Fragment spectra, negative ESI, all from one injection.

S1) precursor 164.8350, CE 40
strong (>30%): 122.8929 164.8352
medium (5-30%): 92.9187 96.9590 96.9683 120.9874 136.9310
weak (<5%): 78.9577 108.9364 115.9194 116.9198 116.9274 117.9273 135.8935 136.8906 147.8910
Likely inorganic or metal-containing ion. (p = 0.80) The spectrum may be mixed. Retention time: 1.5 min.

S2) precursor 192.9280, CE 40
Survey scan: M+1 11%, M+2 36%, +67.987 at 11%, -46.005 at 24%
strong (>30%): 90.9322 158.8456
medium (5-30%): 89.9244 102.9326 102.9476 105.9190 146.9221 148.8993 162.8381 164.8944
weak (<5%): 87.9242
Likely inorganic or metal-containing ion. (p = 0.80). Retention time: 1.5 min.

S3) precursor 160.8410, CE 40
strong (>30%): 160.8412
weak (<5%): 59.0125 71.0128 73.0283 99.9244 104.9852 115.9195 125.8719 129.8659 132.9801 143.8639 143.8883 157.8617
Likely inorganic or metal-containing ion. (p = 0.80). Retention time: 1.5 min.

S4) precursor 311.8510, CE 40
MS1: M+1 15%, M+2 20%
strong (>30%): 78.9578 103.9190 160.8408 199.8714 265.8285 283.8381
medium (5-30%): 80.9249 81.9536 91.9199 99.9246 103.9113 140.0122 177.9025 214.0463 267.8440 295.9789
Likely inorganic or metal-containing ion. (p = 0.80). Retention time: 1.5 min.

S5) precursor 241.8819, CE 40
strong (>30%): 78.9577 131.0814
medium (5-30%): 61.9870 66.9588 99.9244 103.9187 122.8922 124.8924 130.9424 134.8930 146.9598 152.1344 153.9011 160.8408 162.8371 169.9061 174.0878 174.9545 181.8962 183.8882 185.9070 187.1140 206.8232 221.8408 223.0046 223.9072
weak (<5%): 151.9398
Likely inorganic or metal-containing ion. (p = 0.80) The spectrum may be mixed. Retention time: 1.5 min.

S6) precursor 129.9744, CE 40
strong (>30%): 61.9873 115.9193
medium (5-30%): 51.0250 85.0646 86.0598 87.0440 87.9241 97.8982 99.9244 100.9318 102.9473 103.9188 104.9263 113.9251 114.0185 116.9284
Likely inorganic or metal-containing ion. (p = 0.80) The spectrum may be mixed. Retention time: 1.5 min.

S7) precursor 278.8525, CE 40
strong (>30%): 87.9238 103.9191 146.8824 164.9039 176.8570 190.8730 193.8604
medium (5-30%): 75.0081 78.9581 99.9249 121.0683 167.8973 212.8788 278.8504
Likely inorganic or metal-containing ion. (p = 0.80) The spectrum may be mixed. Retention time: 1.5 min.

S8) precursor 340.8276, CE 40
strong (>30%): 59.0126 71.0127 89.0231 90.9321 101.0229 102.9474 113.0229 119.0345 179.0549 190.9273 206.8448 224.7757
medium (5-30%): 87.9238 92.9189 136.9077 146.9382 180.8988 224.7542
Likely inorganic or metal-containing ion. This scan alone may not settle the call. (p = 0.78) The spectrum may be mixed. Retention time: 1.5 min.

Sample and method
Organism or sample type: Edwardsiella tarda
Instrument: Agilent 6470A
Strain: ATCC 15947
Material: Bacterial cells
Treatment: control (no arginine)
Medium: M9 minimal medium
Time: 5 h
This injection: sample source: Wild-type
Project: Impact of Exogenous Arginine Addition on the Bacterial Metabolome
